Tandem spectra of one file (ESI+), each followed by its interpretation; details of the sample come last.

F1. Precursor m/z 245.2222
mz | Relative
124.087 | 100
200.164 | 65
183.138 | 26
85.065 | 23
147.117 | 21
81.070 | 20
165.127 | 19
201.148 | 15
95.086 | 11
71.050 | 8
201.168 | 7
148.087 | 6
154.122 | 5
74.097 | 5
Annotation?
Losses from the precursor: C2H7N to 200.164. Low-mass fragments fit 85.065 C5H9O+. Formula: undetermined. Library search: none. It comes off at 3.4 min.

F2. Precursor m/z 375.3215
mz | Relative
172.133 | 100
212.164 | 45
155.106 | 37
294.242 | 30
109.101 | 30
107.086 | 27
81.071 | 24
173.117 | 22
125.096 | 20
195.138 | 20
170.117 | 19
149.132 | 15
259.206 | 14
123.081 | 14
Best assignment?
Low-mass fragments fit 173.117 C9H17O3+, 172.133 C9H18NO2+, 155.106 C9H15O2+, 149.132 C11H17+, 125.096 C8H13O+, 123.081 C8H11O+, 109.101 C8H13+, 107.086 C8H11+. Tentative formulas, best first: C20H43N2O4+ (score 0.34, explains 66%). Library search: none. It comes off at 3.5 min.

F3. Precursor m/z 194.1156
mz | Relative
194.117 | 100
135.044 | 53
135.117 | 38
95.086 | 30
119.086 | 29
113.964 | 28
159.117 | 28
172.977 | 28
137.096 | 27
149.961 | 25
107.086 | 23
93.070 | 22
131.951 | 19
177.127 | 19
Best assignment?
Low-mass fragments fit 137.096 C9H13O+, 135.117 C10H15+, 95.086 C7H11+. Formula: undetermined. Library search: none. It comes off at 3.4 min.

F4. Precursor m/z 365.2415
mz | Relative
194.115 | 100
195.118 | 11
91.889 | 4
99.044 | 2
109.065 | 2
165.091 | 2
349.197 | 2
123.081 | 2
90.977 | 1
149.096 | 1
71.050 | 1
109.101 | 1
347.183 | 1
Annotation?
Tentative composition C18H34N2NaO4+. Estimated probability 0.81. It comes off at 3.3 min.
Fragment ions: 194.115 C9H17NNaO2+

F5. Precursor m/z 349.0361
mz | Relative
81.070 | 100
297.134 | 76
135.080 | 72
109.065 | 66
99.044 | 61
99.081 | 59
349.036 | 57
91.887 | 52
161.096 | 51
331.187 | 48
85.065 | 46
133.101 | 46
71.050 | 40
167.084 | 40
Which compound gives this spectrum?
[M+K]+ of C12H14N4O4S, probably Sulfadimethoxine, COc1cc(NS(=O)(=O)c2ccc(N)cc2)nc(OC)n1. This ion alone may not settle the call. Estimated probability 0.73. It comes off at 3.4 min.
Fragment ions: 71.050 C4H7O+; 81.070 C6H9+; 85.065 C5H9O+; 99.044 C5H7O2+; 99.081 C6H11O+; 109.065 C7H9O+; 133.101 C10H13+; 135.080 C9H11O+; 349.036 C12H14KN4O4S+ (precursor)

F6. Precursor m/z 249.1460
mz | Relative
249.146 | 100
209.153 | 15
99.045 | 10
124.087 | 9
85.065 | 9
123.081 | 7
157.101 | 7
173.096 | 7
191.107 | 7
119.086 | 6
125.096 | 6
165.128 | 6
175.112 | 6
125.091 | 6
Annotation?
Ion C13H22NaO3+, likely [M+Na]+ of C13H22O3; structure open. This ion alone may not settle the call. Estimated probability 0.87. It comes off at 3.3 min.
Fragment ions: 85.065 C5H9O+; 99.045 C5H7O2+; 119.086 C9H11+; 123.081 C8H11O+; 125.096 C8H13O+; 157.101 C12H13+ (CH9NaO3 lost); 165.128 C11H17O+ (C2H5NaO2 lost); 175.112 C12H15O+ (CH7NaO2 lost); 209.153 C13H21O2+ (HNaO lost); 249.146 C13H22NaO3+ (precursor)

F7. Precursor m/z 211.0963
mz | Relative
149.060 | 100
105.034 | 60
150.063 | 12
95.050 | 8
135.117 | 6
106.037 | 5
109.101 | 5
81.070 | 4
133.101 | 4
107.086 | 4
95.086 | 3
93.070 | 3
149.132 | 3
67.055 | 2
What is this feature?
[M+H]+ of C11H14O4, probably 2-(2-Hydroxyethoxy)ethyl benzoate, O=C(OCCOCCO)c1ccccc1. Class: Benzene and substituted derivatives. Estimated probability 0.74. It comes off at 3.4 min.
Structure candidates for C11H14O4 [M+H]+, most likely first: 2-(2-Hydroxyethoxy)ethyl benzoate, O=C(OCCOCCO)c1ccccc1 (74%); none of these (26%)
Fragment ions: 95.050 C6H7O+; 105.034 C7H5O+ benzoyl; 109.101 C8H13+; 149.060 C9H9O2+ (C2H6O2 lost)

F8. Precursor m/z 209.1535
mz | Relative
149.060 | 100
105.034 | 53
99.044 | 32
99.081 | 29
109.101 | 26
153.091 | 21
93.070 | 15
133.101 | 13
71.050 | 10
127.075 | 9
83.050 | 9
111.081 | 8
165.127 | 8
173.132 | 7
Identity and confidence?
Ion C13H21O2+, likely [M+H]+ of C13H20O2; structure open. Estimated probability 0.88. It comes off at 3.3 min.
Fragment ions: 71.050 C4H7O+; 83.050 C5H7O+; 93.070 C7H9+; 99.044 C5H7O2+; 99.081 C6H11O+; 105.034 C7H5O+; 109.101 C8H13+; 111.081 C7H11O+ (C6H10O lost); 127.075 C7H11O2+ (C6H10 lost); 133.101 C10H13+ (C3H8O2 lost); 153.091 C9H13O2+ (C4H8 lost); 165.127 C11H17O+ (C2H4O lost); 173.132 C13H17+ (2 H2O lost)

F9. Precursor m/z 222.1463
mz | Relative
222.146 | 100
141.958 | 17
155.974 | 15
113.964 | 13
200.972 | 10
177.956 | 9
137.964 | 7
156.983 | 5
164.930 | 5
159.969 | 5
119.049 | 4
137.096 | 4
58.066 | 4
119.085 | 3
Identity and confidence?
Ion formula C11H21NNaO2+; adduct and structure open. This ion alone may not settle the call. It comes off at 3.4 min.

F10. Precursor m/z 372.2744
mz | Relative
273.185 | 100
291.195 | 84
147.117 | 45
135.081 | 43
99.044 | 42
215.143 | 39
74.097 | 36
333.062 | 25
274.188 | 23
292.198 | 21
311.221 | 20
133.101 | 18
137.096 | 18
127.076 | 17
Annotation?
Tentative composition C20H38NO5+. Estimated probability 0.85. It comes off at 3.4 min.
Fragment ions: 99.044 C5H7O2+; 127.076 C7H11O2+; 133.101 C10H13+; 135.081 C9H11O+; 137.096 C9H13O+; 147.117 C11H15+; 273.185 C18H25O2+ (C2H13NO3 lost); 291.195 C18H27O3+ (C2H11NO2 lost); 311.221 C18H31O4+ (C2H7NO lost)

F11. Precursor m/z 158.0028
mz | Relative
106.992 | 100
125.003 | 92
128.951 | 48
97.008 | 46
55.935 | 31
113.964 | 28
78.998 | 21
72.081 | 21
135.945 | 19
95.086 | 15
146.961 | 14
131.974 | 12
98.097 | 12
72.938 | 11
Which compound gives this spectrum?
Formula: undetermined. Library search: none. It comes off at 3.3 min.

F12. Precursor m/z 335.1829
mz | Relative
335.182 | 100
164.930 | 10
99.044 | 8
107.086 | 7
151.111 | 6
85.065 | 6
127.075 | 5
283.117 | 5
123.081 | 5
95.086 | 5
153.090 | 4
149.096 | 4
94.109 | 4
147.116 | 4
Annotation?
Tentative composition C17H28NaO5+. This ion alone may not settle the call. Estimated probability 0.85. It comes off at 3.3 min.
Fragment ions: 85.065 C5H9O+; 95.086 C7H11+; 99.044 C5H7O2+; 107.086 C8H11+; 123.081 C8H11O+; 127.075 C7H11O2+; 147.116 C11H15+; 149.096 C10H13O+; 151.111 C10H15O+; 153.090 C9H13O2+; 335.182 C17H28NaO5+ (precursor)

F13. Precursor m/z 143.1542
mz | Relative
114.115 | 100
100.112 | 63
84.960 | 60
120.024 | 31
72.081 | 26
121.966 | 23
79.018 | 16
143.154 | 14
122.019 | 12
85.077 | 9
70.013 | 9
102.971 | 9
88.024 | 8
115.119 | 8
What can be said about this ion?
Ion C8H19N2+, likely [M+H]+ of C8H18N2; structure open. Estimated probability 0.73. It comes off at 3.3 min.
Fragment ions: 72.081 C4H10N+ (C4H9N lost); 85.077 C4H9N2+ (C4H10 lost); 100.112 C6H14N+ (C2H5N lost); 143.154 C8H19N2+ (precursor)

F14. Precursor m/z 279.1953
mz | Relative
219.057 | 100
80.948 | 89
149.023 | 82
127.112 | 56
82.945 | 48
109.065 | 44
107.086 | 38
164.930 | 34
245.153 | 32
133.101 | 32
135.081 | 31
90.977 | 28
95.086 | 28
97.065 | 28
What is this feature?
Ion formula C17H27O3+; adduct and structure open. Estimated probability 0.92. It comes off at 3.5 min.
Structure candidates for C17H26O3 [M+H]+, most likely first: COC(=O)C1C2C3C(=O)CC1(C)C3(C)CCCC2(C)C (14%); C=C1CCC2C(C3C1CC(OC(C)=O)C3(C)O)C2(C)C (14%); none of these (72%)
Fragment ions: 95.086 C7H11+; 97.065 C6H9O+; 107.086 C8H11+; 109.065 C7H9O+; 127.112 C8H15O+; 133.101 C10H13+; 135.081 C9H11O+; 245.153 C16H21O2+ (CH6O lost)

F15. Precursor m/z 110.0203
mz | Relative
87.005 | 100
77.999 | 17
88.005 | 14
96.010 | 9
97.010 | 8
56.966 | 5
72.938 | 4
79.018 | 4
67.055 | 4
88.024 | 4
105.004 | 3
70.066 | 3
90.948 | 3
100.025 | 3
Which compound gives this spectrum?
Probably not a sample metabolite as such: magnesium adduct ion, MgC2H4N3O+. This scan alone may not settle the call. Estimated probability 0.89. It comes off at 3.5 min.

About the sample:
Organism: Homo sapiens
Mass spectrometer: Q Exactive
Study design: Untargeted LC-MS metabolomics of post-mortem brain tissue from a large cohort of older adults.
Material: brain tissue
Study: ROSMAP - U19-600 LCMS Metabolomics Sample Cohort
